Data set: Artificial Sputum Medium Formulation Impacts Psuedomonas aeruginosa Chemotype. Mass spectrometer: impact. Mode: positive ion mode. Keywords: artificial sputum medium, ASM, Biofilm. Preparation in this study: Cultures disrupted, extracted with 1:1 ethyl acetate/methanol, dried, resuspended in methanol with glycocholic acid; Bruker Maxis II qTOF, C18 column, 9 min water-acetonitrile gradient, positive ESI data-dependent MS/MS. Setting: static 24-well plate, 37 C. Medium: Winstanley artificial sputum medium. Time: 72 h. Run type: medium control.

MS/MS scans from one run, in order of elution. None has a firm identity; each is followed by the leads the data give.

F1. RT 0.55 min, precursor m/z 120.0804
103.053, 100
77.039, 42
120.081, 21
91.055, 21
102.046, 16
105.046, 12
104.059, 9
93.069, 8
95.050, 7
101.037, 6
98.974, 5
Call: Ion formula C8H10N+; adduct and structure open. This scan alone may not settle the call.

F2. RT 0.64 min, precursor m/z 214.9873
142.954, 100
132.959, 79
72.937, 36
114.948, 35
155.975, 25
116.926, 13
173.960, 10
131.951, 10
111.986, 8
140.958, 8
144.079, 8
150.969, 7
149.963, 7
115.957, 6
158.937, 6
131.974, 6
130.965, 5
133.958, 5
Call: Reads as inorganic or metal-containing ion. (p = 0.80)

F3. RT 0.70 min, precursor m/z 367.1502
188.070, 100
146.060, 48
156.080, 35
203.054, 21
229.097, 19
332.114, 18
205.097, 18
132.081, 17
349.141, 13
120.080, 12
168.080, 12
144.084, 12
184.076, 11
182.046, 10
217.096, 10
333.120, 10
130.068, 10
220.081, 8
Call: Tentatively 1-beta-D-Glucopyranosyl-L-tryptophan, NC(Cc1cn(C2OC(CO)C(O)C(O)C2O)c2ccccc12)C(=O)O (C17H22N2O7, [M+H]+). (p = 0.55).
Assigned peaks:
- m/z 120.080 C8H10N+
- m/z 132.081 C9H10N+
- m/z 146.060 C9H8NO+
- m/z 156.080 C11H10N+
- m/z 168.080 C12H10N+
- m/z 184.076 C12H10NO+
- m/z 188.070 C11H10NO2+
- m/z 203.054 C8H11O6+
- m/z 205.097 C11H13N2O2+
- m/z 217.096 C12H13N2O2+
- m/z 220.081 C8H14NO6+
- m/z 229.097 C13H13N2O2+
- m/z 332.114 C17H18NO6+ loss of H2O + NH3
- m/z 333.120 C17H19NO6+•
- m/z 349.141 C17H21N2O6+ loss of H2O
Candidates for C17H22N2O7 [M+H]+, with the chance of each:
- 0.55 1-beta-D-Glucopyranosyl-L-tryptophan, NC(Cc1cn(C2OC(CO)C(O)C(O)C2O)c2ccccc12)C(=O)O
- 0.06 O=C(O)C(Cc1c[nH]c2ccccc12)NC1(CO)OC(CO)C(O)C1O
- 0.05 O=C(O)C(Cc1c[nH]c2ccccc12)NC1OC(CO)C(O)C(O)C1O
- 0.04 Tryptophan 2-C-mannoside, NC(Cc1c(C2OC(CO)C(O)C(O)C2O)[nH]c2ccccc12)C(=O)O
- 0.30 not listed

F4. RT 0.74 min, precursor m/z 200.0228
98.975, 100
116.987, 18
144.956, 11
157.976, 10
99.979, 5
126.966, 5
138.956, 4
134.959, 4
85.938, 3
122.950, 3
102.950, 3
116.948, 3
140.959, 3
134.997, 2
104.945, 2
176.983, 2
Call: Reads as inorganic or metal-containing ion. (p = 0.80)

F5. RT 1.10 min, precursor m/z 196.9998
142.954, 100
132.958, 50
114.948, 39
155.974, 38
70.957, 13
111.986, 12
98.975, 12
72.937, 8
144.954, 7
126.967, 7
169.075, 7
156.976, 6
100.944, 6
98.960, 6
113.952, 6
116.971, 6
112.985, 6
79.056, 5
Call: Reads as inorganic or metal-containing ion. (p = 0.80)

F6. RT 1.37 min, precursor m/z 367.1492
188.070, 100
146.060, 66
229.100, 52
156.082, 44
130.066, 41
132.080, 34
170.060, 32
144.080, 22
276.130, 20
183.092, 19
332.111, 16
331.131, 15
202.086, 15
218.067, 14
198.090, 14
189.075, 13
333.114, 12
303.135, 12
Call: Tentatively 1-beta-D-Glucopyranosyl-L-tryptophan, NC(Cc1cn(C2OC(CO)C(O)C(O)C2O)c2ccccc12)C(=O)O (C17H22N2O7, [M+H]+). Class: Nucleoside and nucleotide analogues. (p = 0.69).
Assigned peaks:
- m/z 130.066 C9H8N+
- m/z 132.080 C9H10N+
- m/z 144.080 C10H10N+
- m/z 146.060 C9H8NO+
- m/z 156.082 C11H10N+
- m/z 170.060 C11H8NO+
- m/z 183.092 C12H11N2+
- m/z 188.070 C11H10NO2+
- m/z 198.090 C13H12NO+
- m/z 202.086 C12H12NO2+
- m/z 218.067 C11H10N2O3+•
- m/z 303.135 C16H19N2O4+ loss of CH2O2 + H2O
- m/z 332.111 C17H18NO6+ loss of H2O + NH3
Candidates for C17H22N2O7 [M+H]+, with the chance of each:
- 0.69 1-beta-D-Glucopyranosyl-L-tryptophan, NC(Cc1cn(C2OC(CO)C(O)C(O)C2O)c2ccccc12)C(=O)O
- 0.09 Tryptophan 2-C-mannoside, NC(Cc1c(C2OC(CO)C(O)C(O)C2O)[nH]c2ccccc12)C(=O)O
- 0.22 not listed

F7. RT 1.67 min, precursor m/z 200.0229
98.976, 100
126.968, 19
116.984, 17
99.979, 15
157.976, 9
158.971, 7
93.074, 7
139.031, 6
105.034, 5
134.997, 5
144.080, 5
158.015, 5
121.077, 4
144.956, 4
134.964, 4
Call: Reads as inorganic or metal-containing ion. (p = 0.80)

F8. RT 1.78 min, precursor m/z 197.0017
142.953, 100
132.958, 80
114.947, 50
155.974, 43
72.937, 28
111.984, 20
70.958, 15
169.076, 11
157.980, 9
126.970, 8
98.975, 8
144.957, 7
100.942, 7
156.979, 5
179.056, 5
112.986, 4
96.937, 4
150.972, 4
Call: Reads as inorganic or metal-containing ion. (p = 0.80)
